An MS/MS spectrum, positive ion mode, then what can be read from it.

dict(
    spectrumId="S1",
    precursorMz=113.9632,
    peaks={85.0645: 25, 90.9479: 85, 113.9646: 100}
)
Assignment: Likely iron adduct ion: FeC2H4NO+. A better scan would help confirm this. RT 1.4 min.

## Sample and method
Instrument: maXis
Run details: method: C18 reverse phase, positive ESI, maXis Impact HD; run type: blank
Study: HMP cultures full set
